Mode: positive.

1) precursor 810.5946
146.982 <100> (C2H5NaO4P+), 184.073 <82>, 467.253 <5> (C23H41NaO6P+), 605.550 <44> (C39H73O4+), 606.553 <13>, 627.531 <71>, 628.535 <20>, 751.522 <23> (C41H77NaO8P+ loss of C3H9N), 752.528 <7>, 810.597 <9> (precursor)
What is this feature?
Ion formula C44H86NNaO8P+; adduct and structure open. This scan alone may not settle the call. Confidence 0.90. It comes off at 21.9 min.

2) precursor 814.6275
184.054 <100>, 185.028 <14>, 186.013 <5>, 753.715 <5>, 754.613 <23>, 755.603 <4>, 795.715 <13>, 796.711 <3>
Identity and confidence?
Ion formula C46H89NO8P+; adduct and structure open. This scan alone may not settle the call. Some main peaks are unassigned, so the spectrum may be mixed. It comes off at 22.0 min.

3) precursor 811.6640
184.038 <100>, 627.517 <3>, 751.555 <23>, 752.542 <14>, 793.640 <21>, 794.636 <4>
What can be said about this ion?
Ion formula probably C45H93N2NaO6P+. This scan alone may not settle the call. It comes off at 22.0 min.

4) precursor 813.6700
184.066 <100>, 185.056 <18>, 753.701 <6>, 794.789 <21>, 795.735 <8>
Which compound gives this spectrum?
Ion formula probably C47H92N2O6P+. What was isolated is the M+2 isotope of that ion. It comes off at 22.1 min.

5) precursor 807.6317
146.982 <11> (C2H5NaO4P+), 624.568 <100>, 625.572 <3>, 748.561 <37> (C42H80NNaO6P+ loss of C3H9N), 807.634 <3> (precursor)
Annotation?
Tentatively the lipid SM 40:2;O2 (C45H89N2O6P, [M+Na]+). Confidence 0.51. It comes off at 22.2 min.

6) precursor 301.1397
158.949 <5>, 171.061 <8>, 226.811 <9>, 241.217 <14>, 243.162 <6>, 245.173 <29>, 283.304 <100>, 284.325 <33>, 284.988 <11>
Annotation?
Ion formula C16H22NaO4+; adduct and structure open. This ion alone may not settle the call. It comes off at 22.3 min.

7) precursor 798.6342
184.053 <100>, 655.621 <5>, 656.572 <15> (C39H79NO4P+ loss of C7H10O3), 657.579 <46> (C43H77O4+ loss of C3H12NO3P), 737.602 <4>, 738.557 <30>, 739.537 <15>
Identity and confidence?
Probably PC O-38:3, C46H88NO7P, as [M+H]+. This scan alone may not settle the call. Confidence 0.75. It comes off at 22.3 min.

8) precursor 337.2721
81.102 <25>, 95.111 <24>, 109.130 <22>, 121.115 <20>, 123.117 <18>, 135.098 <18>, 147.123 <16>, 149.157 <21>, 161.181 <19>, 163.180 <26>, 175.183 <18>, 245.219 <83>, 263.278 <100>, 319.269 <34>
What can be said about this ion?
Ion formula C21H37O3+; adduct and structure open. This scan alone may not settle the call. Some main peaks are unassigned, so the spectrum may be mixed. It comes off at 22.3 min.

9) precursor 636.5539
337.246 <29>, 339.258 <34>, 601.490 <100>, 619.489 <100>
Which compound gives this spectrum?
Ion formula probably C39H74NO5+. Some main peaks are unassigned, so the spectrum may be mixed. It comes off at 22.4 min.

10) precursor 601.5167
95.085 <20> (C7H11+), 97.101 <6> (C7H13+), 109.101 <15> (C8H13+), 121.101 <11> (C9H13+), 123.116 <9> (C9H15+), 135.117 <10> (C10H15+), 137.132 <5> (C10H17+), 149.132 <6> (C11H17+), 163.148 <5> (C12H19+), 263.236 <13> (C18H31O+), 265.252 <6> (C18H33O+), 527.482 <10> (C36H63O2+ loss of C3H6O2), 545.492 <15> (C36H65O3+ loss of C3H4O), 601.518 <100> (precursor)
Identity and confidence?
Ion formula probably C39H69O4+. Confidence 0.85. It comes off at 22.4 min.

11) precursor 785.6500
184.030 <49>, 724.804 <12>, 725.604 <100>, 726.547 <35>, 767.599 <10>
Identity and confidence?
Ion formula probably C45H90N2O6P+. Confidence 0.72. It comes off at 22.4 min.

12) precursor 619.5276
95.085 <21> (C7H11+), 97.101 <14> (C7H13+), 109.101 <19> (C8H13+), 121.101 <14> (C9H13+), 123.117 <13> (C9H15+), 135.117 <12> (C10H15+), 149.132 <10> (C11H17+), 263.236 <11> (C18H31O+), 337.273 <10> (C21H37O3+), 509.471 <9> (C36H61O+ loss of C3H10O4), 527.482 <61> (C36H63O2+ loss of C3H8O3), 545.492 <62> (C36H65O3+ loss of C3H6O2), 601.518 <43> (C39H69O4+ loss of H2O), 619.528 <100> (precursor)
Identity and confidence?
Likely formula C39H70O5 ([M+H]+, ion C39H71O5+). Confidence 0.85. It comes off at 22.5 min.

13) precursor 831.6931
125.000 <4> (C2H6O4P+), 184.073 <100> (C5H15NO4P+)
Identity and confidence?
Likely formula C47H95N2O7P ([M+H]+, ion C47H96N2O7P+). Confidence 0.83. It comes off at 22.5 min.

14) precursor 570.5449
95.085 <25> (C7H11+), 97.101 <6> (C7H13+), 107.085 <3> (C8H11+), 109.101 <16> (C8H13+), 111.117 <5> (C8H15+), 121.101 <13> (C9H13+), 123.117 <9> (C9H15+), 135.117 <12> (C10H15+), 137.132 <4> (C10H17+), 149.132 <6> (C11H17+), 225.221 <16> (C15H29O+), 254.285 <8>, 272.296 <17>, 570.547 <100> (precursor)
Identity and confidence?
Ion formula probably C35H72NO4+. This scan alone may not settle the call. Confidence 0.66. It comes off at 22.6 min.

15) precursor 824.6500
184.051 <100> (C12H8O2+•), 198.062 <5>, 641.603 <7>, 763.730 <8>, 764.635 <47>, 765.601 <62> (C45H84NO6P+•)
Identity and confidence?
Likely formula C48H90NO7P ([M+H]+, ion C48H91NO7P+). Likely class: Glycerophospholipids. This scan alone may not settle the call. Confidence 0.86. It comes off at 22.6 min.

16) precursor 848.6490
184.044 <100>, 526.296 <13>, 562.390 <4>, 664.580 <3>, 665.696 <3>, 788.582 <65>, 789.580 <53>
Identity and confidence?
Ion formula probably C50H91NO7P+. This scan alone may not settle the call. It comes off at 22.6 min.

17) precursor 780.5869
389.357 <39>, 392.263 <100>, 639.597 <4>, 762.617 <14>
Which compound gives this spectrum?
Ion formula probably C45H83NO7P+. It comes off at 22.7 min.

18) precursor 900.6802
184.065 <100>, 590.447 <6>, 717.734 <3>, 839.709 <6>, 840.650 <47>, 841.681 <22> (C53H94O5P+ loss of CHNO2), 881.738 <3>, 882.722 <4>
Best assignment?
Ion formula probably C54H95NO7P+. This scan alone may not settle the call. Confidence 0.74. It comes off at 22.7 min.

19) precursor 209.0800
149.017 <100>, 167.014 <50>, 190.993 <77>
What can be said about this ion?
Ion formula probably C11H13O4+. This scan alone may not settle the call. Some main peaks are unassigned, so the spectrum may be mixed. It comes off at 22.8 min.

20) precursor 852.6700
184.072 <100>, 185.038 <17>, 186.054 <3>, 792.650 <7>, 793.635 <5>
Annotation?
Tentatively the lipid PC O-42:5 (C50H92NO7P, [M+H]+). What was isolated is the M+2 isotope of that ion. Confidence 0.58. It comes off at 22.8 min.

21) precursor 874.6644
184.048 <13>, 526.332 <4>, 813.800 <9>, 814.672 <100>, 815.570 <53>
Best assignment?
Ion formula probably C52H93NO7P+. This scan alone may not settle the call. It comes off at 22.8 min.

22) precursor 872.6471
97.101 <11> (C7H13+), 111.117 <7> (C8H15+), 146.982 <63> (C2H5NaO4P+), 309.278 <5> (C20H37O2+), 667.602 <28> (C45H79O3+), 689.583 <97>, 690.588 <11>, 813.576 <100> (C47H83NaO7P+ loss of C3H9N), 814.580 <12>, 872.649 <7> (precursor)
Identity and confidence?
Likely formula C50H92NO7P ([M+Na]+, ion C50H92NNaO7P+). Likely class: Glycerophospholipids. Confidence 0.96. It comes off at 22.8 min.

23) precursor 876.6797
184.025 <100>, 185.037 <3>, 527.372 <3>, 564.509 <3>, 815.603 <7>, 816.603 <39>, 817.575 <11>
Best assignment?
Ion formula probably C52H95NO7P+. This scan alone may not settle the call. It comes off at 22.9 min.

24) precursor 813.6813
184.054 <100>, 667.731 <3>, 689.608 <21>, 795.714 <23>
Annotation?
Ion formula probably C47H94N2O6P+. This scan alone may not settle the call. Some main peaks are unassigned, so the spectrum may be mixed. It comes off at 22.9 min.

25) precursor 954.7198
264.243 <47>, 600.596 <6>, 612.582 <100> (C42H76O2+•), 614.594 <18>, 630.602 <90> (C38H80NO5+), 792.666 <10>, 872.640 <3>
Identity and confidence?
Tentatively the lipid Hex2Cer 42:2;O2 (C54H101NO13, [M+H-H2O]+). This scan alone may not settle the call. Confidence 0.56. It comes off at 23.0 min.

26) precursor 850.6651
184.028 <100> (C8H9O3P+•), 790.618 <21>, 791.607 <12>
Best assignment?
Ion formula probably C50H93NO7P+. Confidence 0.73. It comes off at 23.0 min.

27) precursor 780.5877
361.251 <22> (C26H33O+), 420.278 <100> (C25H41O3P+•), 762.596 <14>
Best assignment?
Ion formula probably C45H83NO7P+. This scan alone may not settle the call. Confidence 0.68. It comes off at 23.0 min.

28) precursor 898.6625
95.085 <10> (C7H11+), 97.101 <5> (C7H13+), 109.101 <7> (C8H13+), 123.117 <4> (C9H15+), 146.981 <57> (C2H5NaO4P+), 389.377 <4>, 693.617 <24> (C47H81O3+), 715.598 <100>, 839.591 <85> (C49H85NaO7P+ loss of C3H9N), 898.663 <6> (precursor)
Identity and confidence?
Tentatively the lipid PC O-44:6 (C52H94NO7P, [M+Na]+). Confidence 0.67. It comes off at 23.0 min.

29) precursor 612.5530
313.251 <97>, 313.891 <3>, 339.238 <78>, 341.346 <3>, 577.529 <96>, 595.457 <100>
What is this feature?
Ion formula probably C37H74NO5+. Some main peaks are unassigned, so the spectrum may be mixed. It comes off at 23.2 min.

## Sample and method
Organism: Homo sapiens
Mass spectrometer: LTQ Velos ETD
Clinical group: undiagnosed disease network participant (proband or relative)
Method: LC-MS/MS lipidomics positive mode
Material: blood plasma
Study: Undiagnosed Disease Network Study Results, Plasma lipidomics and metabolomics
